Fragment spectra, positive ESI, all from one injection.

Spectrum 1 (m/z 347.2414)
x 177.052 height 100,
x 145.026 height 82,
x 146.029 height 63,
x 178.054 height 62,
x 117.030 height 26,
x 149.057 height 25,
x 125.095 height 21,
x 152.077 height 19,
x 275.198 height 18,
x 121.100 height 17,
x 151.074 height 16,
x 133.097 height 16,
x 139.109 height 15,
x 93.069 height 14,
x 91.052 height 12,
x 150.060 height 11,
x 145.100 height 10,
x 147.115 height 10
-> Fragments with one fitting formula: 145.100 C11H13+, 93.069 C7H9+. No formula scored well. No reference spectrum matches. It comes off at 4.3 min.

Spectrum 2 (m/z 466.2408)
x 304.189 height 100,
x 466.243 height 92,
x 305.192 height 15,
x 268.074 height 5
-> Mass differences fit C6H10O5 to 304.189. Likely formula C12H16O4 ([2M+NH4]+, ion C24H36NO8+). This ion alone may not settle the call. It comes off at 3.5 min.

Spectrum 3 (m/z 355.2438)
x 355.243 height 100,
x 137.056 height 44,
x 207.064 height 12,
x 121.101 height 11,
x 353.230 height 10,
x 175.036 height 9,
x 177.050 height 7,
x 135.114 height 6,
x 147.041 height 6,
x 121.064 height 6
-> Best ion formula, uncertain: C20H35O5+. This scan alone may not settle the call. It comes off at 5.2 min.

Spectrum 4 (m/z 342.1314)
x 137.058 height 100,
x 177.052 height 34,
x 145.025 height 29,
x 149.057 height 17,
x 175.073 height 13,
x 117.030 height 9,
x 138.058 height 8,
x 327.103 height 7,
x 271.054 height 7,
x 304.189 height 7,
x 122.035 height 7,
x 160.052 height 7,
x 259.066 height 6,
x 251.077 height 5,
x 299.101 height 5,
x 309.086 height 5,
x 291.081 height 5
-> Best ion formula, uncertain: C19H20NO5+. This scan alone may not settle the call. It comes off at 4.0 min.

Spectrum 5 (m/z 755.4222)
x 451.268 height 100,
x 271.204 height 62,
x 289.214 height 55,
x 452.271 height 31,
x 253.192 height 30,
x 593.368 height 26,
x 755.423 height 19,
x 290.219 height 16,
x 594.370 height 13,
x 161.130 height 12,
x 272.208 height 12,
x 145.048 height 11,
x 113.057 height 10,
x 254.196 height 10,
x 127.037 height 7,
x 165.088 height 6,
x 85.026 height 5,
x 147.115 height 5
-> Mass differences fit C6H10O5 to 593.368. Best ion formula, uncertain: C39H63O14+. Class: Steroids and steroid derivatives. It comes off at 4.2 min.

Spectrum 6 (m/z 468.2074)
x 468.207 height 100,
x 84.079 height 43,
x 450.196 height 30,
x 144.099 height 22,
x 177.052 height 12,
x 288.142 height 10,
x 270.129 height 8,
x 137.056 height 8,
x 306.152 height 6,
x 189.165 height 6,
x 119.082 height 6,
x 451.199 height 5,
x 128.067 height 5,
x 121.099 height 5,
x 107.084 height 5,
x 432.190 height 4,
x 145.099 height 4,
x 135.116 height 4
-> Mass differences fit H2O to 450.196, C6H10O5 to 306.152, C6H12O6 to 288.142, C12H20O10 to 144.099. Best ion formula, uncertain: C19H34NO12+. It comes off at 5.3 min.

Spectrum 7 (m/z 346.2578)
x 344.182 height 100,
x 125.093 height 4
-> Best ion formula, uncertain: C18H36NO5+. This scan alone may not settle the call. Some main peaks are unassigned, so the spectrum may be mixed. It comes off at 4.6 min.

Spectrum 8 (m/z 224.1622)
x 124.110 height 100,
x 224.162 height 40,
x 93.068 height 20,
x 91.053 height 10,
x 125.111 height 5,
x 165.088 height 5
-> Tentatively Tropigline, CC=C(C)C(=O)OC1CC2CCC(C1)N2C (C13H21NO2, [M+H]+). Class: Tropane alkaloids. It comes off at 3.5 min.
Structure candidates for C13H21NO2 [M+H]+, most likely first: Tropigline, CC=C(C)C(=O)OC1CC2CCC(C1)N2C: 0.58; CC=C(C)C(=O)OC12CCCC(CC1)N2C: 0.05; something else: 0.37

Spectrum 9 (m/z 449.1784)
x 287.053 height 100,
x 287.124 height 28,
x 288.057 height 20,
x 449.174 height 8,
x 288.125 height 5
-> Mass differences fit C6H10O5 to 287.124. Ion formula C21H30NaO9+; adduct and structure open. This scan alone may not settle the call. It comes off at 3.8 min.

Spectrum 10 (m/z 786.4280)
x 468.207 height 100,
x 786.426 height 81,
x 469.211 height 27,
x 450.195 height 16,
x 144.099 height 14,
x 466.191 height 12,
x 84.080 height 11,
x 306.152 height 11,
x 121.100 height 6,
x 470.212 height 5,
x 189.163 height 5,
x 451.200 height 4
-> Fragments with one fitting formula: 121.100 C9H13+, 84.080 C5H10N+. No formula scored well. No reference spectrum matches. It comes off at 4.7 min.

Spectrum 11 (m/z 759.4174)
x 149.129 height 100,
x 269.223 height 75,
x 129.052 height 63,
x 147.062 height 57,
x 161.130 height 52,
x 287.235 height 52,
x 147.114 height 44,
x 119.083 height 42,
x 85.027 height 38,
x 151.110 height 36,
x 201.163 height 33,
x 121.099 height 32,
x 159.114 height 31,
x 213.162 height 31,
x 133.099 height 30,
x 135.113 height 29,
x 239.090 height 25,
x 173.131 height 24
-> Main product ions: 287.235 C20H31O+, 269.223 C20H29+, 161.130 C12H17+, 147.114 C11H15+, 147.062 C6H11O4+, 129.052 C6H9O3+. Likely formula C38H62O15 ([M+H]+, ion C38H63O15+). Class: Prenol lipids. It comes off at 5.0 min.

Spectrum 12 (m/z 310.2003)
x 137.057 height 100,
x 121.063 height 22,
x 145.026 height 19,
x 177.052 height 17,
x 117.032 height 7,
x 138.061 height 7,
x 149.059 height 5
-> Peaks explained: 145.026 C9H5O2+, 137.057 C8H9O2+, 121.063 C8H9O+, 117.032 C8H5O+. Likely formula C17H24O4 ([M+NH4]+, ion C17H28NO4+). Class: Phenols. It comes off at 4.4 min.
Structure candidates for C17H24O4 [M+NH4]+, most likely first: Gingerdione, CCCCCC(=O)CC(=O)CCc1ccc(O)c(OC)c1: 0.23; 6-Hydroxyshogaol, CCCCC(O)C=CC(=O)CCc1ccc(O)c(OC)c1: 0.05; something else: 0.72

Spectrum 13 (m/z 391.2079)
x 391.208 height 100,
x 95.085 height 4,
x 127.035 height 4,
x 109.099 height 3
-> Main product ions: 127.035 C4H8NaO3+, 95.085 C7H11+. Best ion formula, uncertain: C20H32NaO6+. It comes off at 4.4 min.

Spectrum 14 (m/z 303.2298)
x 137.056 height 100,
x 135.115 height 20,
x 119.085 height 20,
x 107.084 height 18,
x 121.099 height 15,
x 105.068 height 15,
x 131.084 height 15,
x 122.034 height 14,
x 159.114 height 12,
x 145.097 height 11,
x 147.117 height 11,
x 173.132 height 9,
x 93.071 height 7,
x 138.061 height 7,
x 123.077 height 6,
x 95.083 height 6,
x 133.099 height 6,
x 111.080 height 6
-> Ion formula C20H31O2+; adduct and structure open. It comes off at 4.8 min.

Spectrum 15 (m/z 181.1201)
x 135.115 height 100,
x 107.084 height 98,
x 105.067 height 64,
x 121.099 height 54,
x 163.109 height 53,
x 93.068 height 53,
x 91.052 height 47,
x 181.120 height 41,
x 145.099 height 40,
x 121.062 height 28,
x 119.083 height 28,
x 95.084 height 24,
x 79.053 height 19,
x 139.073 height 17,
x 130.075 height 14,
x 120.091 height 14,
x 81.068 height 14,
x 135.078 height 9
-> Mass differences fit H2O to 163.109, 2 H2O to 145.099, CH2O2 to 135.115, C2H4O2 to 121.099. Ion formula C11H17O2+; adduct and structure open. Class: Benzofurans. This scan alone may not settle the call. It comes off at 5.2 min.

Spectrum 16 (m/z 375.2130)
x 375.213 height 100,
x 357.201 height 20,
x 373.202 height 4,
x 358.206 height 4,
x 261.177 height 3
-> Mass differences fit H2O to 357.201. Best ion formula, uncertain: C20H32NaO5+. It comes off at 4.9 min.
Structure candidates for C20H32O5 [M+Na]+, most likely first: Prostaglandin E2, CCCCCC(O)C=CC1C(O)CC(=O)C1CC=CCCCC(=O)O: 0.38; PGI2, CCCCCC(O)C=CC1C(O)CC2OC(=CCCCC(=O)O)CC21: 0.09; PGD2 (LMFA03010004), CCCCCC(O)C=CC1C(=O)CC(O)C1CC=CCCCC(=O)O: 0.06; something else: 0.47

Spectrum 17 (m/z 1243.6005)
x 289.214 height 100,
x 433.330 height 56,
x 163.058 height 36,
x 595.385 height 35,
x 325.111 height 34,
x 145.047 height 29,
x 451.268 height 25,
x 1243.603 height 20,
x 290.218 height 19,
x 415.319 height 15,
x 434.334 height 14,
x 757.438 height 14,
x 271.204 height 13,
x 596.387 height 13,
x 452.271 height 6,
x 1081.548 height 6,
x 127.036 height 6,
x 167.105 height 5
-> Tentatively CC1CCC2(OC1)OC1CC3C4CCC5CC(OC6OC(CO)C(O)C(OC7OC(CO)C(OC8OC(CO)C(O)C(OC9OC(CO)C(O)C(O)C9O)C8OC8OC(CO)C(O)C(O)C8O)C(O)C7O)C6O)C(O)CC5(C)C4CCC3(C)C1C2C or a related isomer (C57H94O29, [M+H]+). Class: Steroids and steroid derivatives. It comes off at 4.2 min.

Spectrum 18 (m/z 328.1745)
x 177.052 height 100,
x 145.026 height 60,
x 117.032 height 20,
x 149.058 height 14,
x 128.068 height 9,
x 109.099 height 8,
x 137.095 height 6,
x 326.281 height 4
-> Tentative formulas, best first: C16H26NO6+ (score 0.76, explains 94%). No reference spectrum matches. It comes off at 3.9 min.

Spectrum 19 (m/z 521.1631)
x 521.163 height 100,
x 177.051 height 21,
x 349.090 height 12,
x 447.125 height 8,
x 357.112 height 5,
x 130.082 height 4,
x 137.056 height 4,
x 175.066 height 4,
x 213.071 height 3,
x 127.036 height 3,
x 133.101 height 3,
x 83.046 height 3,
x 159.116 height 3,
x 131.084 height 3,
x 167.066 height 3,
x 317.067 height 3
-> Best ion formula, uncertain: C25H29O12+. This scan alone may not settle the call. It comes off at 4.4 min.

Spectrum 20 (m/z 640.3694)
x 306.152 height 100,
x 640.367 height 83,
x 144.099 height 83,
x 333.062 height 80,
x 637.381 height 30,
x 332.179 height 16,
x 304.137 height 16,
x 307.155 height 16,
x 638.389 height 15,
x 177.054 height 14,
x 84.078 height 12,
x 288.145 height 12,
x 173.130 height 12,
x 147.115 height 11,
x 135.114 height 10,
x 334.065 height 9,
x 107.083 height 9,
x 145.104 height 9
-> Best ion formula, uncertain: C34H50N5O7+. This ion alone may not settle the call. It comes off at 4.4 min.

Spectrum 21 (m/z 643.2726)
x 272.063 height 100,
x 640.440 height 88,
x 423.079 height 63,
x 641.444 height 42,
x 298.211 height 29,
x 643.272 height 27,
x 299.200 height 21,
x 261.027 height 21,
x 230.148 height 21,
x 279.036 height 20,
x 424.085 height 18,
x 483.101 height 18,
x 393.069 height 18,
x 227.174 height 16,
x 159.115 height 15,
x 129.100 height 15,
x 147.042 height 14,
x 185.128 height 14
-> Best ion formula, uncertain: C32H44NaO12+. This ion alone may not settle the call. It comes off at 4.7 min.

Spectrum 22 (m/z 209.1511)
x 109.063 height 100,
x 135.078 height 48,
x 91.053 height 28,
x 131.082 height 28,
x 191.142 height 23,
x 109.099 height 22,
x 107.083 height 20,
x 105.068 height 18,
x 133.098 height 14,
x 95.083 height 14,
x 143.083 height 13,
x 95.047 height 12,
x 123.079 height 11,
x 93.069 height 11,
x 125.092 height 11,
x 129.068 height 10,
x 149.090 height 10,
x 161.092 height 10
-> Assigned ions: 135.078 C9H11O+, 109.063 C7H9O+, 91.053 C7H7+. Likely formula C13H20O2 ([M+H]+, ion C13H21O2+). It comes off at 4.6 min.

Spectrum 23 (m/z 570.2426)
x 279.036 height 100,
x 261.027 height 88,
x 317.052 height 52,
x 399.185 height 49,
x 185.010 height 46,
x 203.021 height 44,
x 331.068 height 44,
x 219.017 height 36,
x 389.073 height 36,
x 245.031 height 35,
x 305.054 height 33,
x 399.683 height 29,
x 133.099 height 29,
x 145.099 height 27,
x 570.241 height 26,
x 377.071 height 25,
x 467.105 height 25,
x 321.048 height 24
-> No formula scored well. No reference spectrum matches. It comes off at 4.4 min.

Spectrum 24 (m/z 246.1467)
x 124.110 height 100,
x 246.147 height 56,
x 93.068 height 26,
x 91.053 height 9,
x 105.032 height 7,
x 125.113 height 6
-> Tentatively 3beta-Benzoyloxytropane, CN1C2CCC1CC(OC(=O)c1ccccc1)C2 (C15H19NO2, [M+H]+). Class: Benzene and substituted derivatives. It comes off at 3.8 min.
Structure candidates for C15H19NO2 [M+H]+, most likely first: 3beta-Benzoyloxytropane, CN1C2CCC1CC(OC(=O)c1ccccc1)C2: 0.65; something else: 0.35

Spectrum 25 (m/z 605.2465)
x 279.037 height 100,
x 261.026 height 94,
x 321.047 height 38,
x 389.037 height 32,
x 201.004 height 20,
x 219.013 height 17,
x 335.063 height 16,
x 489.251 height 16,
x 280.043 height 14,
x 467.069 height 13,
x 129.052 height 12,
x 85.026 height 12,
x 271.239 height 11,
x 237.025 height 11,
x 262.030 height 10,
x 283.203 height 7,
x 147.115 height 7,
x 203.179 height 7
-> Best ion formula, uncertain: C28H42N2NaO9S+. This ion alone may not settle the call. It comes off at 5.0 min.

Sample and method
Source given for the study: food metagenome
Instrument: maXis
Run details: food category: food_source_plant; extract: ethanol-water (19:1); material: Other_vegetables_spices_mix_NFS; method: C18 reverse phase UHPLC, ESI positive, Bruker maXis impact HD; setting: solid material, frozen
Data set: GFOP - Food - Beverage - Data set 1
